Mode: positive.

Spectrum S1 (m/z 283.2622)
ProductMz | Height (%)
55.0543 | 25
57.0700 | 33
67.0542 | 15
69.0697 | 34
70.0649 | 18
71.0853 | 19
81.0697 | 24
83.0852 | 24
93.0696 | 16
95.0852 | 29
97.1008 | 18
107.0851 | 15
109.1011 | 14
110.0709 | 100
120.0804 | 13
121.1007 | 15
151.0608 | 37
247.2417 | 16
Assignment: Mass differences fit 2 H2O to 247.2417. Fragments with one fitting formula: 95.0852 C7H11+, 83.0852 C6H11+, 69.0697 C5H9+, 57.0700 C4H9+, 55.0543 C4H7+. tR 1.0 min.

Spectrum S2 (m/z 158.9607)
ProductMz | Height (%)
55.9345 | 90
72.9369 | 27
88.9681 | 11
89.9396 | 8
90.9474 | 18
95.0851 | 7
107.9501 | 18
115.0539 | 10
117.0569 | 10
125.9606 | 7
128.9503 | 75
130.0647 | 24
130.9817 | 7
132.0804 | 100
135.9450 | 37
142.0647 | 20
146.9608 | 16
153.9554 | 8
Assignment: Likely inorganic or metal-containing ion. (p = 0.80). tR 1.1 min.

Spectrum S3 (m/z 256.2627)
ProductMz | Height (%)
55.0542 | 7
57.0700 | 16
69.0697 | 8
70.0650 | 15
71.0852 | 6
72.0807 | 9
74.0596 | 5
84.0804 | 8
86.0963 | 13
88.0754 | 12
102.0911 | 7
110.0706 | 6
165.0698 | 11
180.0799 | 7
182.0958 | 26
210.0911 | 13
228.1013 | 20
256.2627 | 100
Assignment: Composition C16H34NO+; not identified further. (p = 0.99). tR 1.0 min.

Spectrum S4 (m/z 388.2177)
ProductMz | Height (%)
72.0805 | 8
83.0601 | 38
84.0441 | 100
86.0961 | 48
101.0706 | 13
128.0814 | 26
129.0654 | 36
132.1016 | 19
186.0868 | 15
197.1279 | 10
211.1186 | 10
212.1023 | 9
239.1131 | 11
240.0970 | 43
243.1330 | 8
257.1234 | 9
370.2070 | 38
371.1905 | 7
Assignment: Mass differences fit H2O to 370.2070. Fragment formulas: 240.0970 C10H14N3O4+, 86.0961 C5H12N+, 84.0441 C4H6NO+. [M+H]+ of C16H29N5O6; a weak lead is Gln-Gln-Ile, CCC(C)C(NC(=O)C(CCC(N)=O)NC(=O)C(N)CCC(N)=O)C(=O)O or something close to it. (p = 0.51). tR 1.1 min.
Candidates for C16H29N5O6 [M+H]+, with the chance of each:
  Gln-Gln-Leu, CC(C)CC(NC(=O)C(CCC(N)=O)NC(=O)C(N)CCC(N)=O)C(=O)O: 0.28
  Gln-Gln-Ile, CCC(C)C(NC(=O)C(CCC(N)=O)NC(=O)C(N)CCC(N)=O)C(=O)O: 0.15
  other: 0.57

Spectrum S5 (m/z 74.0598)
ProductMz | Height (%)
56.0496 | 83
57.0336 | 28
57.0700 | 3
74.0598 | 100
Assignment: Mass differences fit NH3 to 57.0336, H2O to 56.0496. Composition C3H8NO+; not identified further. May be an in-source fragment. (p = 1.00). tR 0.9 min.

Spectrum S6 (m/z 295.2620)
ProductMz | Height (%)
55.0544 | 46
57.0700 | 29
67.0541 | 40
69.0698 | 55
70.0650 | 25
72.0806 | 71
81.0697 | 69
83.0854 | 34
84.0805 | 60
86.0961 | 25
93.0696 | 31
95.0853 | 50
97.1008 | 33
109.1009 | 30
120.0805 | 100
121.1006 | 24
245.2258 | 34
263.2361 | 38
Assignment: Mass differences fit CH4O to 263.2361. Fragments with one fitting formula: 95.0853 C7H11+, 84.0805 C5H10N+, 81.0697 C6H9+, 72.0806 C4H10N+, 69.0698 C5H9+. tR 0.9 min.

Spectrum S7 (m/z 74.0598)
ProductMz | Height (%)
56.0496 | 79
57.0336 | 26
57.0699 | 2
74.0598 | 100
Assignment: Mass differences fit NH3 to 57.0336, H2O to 56.0496. Assigned ions: 57.0336 C3H5O+, 56.0496 C3H6N+. [M+H]+ of C3H7NO; best candidate, uncertain: Aminoacetone, CC(=O)CN. (p = 0.52). tR 1.1 min.
Candidates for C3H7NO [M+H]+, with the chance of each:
  Aminoacetone, CC(=O)CN: 0.52
  other: 0.48

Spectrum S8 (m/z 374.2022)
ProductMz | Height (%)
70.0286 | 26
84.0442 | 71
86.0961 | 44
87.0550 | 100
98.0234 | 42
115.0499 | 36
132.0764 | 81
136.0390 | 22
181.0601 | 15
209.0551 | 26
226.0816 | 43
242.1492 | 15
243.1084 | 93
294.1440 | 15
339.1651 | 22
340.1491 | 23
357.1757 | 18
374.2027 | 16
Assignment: Mass differences fit NH3 to 357.1757, H2O + NH3 to 339.1651. Main product ions: 243.1084 C9H15N4O4+, 226.0816 C9H12N3O4+, 132.0764 C4H10N3O2+, 87.0550 C3H7N2O+, 86.0961 C5H12N+, 84.0442 C4H6NO+. [M+H]+ of C15H27N5O6; a weak lead is Asn-Gln-Ile, CCC(C)C(NC(=O)C(CCC(N)=O)NC(=O)C(N)CC(N)=O)C(=O)O or something close to it. Likely class: Polypeptides. (p = 0.51). tR 0.9 min.
Candidates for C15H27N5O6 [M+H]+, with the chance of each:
  Asn-Gln-Ile, CCC(C)C(NC(=O)C(CCC(N)=O)NC(=O)C(N)CC(N)=O)C(=O)O: 0.20
  Asn-Gln-Leu, CC(C)CC(NC(=O)C(CCC(N)=O)NC(=O)C(N)CC(N)=O)C(=O)O: 0.11
  other: 0.69

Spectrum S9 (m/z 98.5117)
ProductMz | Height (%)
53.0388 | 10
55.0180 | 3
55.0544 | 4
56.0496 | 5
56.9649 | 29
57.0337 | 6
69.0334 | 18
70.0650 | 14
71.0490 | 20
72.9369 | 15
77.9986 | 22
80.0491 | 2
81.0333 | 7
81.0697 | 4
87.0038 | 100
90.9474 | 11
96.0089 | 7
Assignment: Unknown. tR 1.0 min.

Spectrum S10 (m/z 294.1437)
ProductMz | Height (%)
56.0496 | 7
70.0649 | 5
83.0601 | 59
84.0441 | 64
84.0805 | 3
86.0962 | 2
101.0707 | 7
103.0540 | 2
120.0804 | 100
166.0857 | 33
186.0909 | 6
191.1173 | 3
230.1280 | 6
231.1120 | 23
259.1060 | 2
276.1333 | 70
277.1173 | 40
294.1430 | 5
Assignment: Mass differences fit NH3 to 277.1173, H2O to 276.1333. Main product ions: 276.1333 C14H18N3O3+, 120.0804 C8H10N+. [M+H]+ of C14H19N3O4; a weak lead is Gln-Phe, NC(=O)CCC(N)C(=O)NC(Cc1ccccc1)C(=O)O or something close to it. Likely class: Carboxylic acids and derivatives. (p = 0.70). tR 1.1 min.
Candidates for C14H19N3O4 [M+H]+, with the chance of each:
  Gln-Phe, NC(=O)CCC(N)C(=O)NC(Cc1ccccc1)C(=O)O: 0.70
  other: 0.30

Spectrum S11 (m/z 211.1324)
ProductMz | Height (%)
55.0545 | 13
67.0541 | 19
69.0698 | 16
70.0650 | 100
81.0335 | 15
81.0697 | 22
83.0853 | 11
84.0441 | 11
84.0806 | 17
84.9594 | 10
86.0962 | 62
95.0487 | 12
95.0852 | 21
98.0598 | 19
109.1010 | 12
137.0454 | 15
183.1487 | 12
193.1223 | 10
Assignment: Mass differences fit H2O to 193.1223. Fragments with one fitting formula: 95.0852 C7H11+, 86.0962 C5H12N+, 81.0697 C6H9+, 69.0698 C5H9+, 67.0541 C5H7+. tR 1.1 min.

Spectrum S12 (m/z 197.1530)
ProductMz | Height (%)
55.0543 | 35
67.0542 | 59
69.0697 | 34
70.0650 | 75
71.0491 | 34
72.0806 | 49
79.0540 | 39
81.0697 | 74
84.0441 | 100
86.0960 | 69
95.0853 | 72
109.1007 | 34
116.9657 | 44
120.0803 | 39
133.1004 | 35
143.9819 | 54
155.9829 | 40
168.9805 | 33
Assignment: Fragments with one fitting formula: 95.0853 C7H11+, 81.0697 C6H9+, 79.0540 C6H7+, 67.0542 C5H7+, 55.0543 C4H7+. tR 1.0 min.

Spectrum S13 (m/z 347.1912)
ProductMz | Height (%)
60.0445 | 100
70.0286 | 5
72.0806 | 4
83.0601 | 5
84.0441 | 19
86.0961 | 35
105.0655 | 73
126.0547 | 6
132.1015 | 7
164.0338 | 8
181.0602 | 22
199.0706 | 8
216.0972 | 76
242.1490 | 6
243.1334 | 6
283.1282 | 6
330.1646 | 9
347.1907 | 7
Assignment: Likely formula C14H26N4O6 ([M+H]+, ion C14H27N4O6+). Likely class: Carboxylic acids and derivatives. (p = 1.00). tR 0.9 min.
Candidates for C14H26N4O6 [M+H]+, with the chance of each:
  Ser-Gln-Leu, CC(C)CC(NC(=O)C(CCC(N)=O)NC(=O)C(N)CO)C(=O)O: 0.27
  Ser-Gln-Ile, CCC(C)C(NC(=O)C(CCC(N)=O)NC(=O)C(N)CO)C(=O)O: 0.08
  other: 0.65

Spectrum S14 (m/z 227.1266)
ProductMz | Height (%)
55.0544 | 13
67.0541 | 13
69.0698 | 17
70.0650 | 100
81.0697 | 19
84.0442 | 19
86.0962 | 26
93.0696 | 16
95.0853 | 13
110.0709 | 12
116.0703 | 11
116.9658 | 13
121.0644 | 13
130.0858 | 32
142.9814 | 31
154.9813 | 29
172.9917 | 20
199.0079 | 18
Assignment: Mass differences fit C5H8O4 to 95.0853, C6H10O4 to 81.0697. Fragments with one fitting formula: 93.0696 C7H9+, 86.0962 C5H12N+, 81.0697 C6H9+, 70.0650 C4H8N+, 69.0698 C5H9+. tR 0.9 min.

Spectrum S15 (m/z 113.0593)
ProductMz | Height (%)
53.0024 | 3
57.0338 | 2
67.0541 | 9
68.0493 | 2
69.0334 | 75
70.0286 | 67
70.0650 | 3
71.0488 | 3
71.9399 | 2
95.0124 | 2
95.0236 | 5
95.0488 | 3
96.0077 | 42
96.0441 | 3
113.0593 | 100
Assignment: Mass differences fit CH2O2 to 67.0541. Main product ions: 95.0488 C6H7O+, 69.0334 C4H5O+, 67.0541 C5H7+. Composition C6H9O2+; not identified further. May be an in-source fragment. tR 1.0 min.

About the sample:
Acquired on: Q Exactive
Run type: pooled QC
Method: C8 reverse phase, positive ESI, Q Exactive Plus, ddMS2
Data set: Mice GIMap Stomach Positive
MassIVE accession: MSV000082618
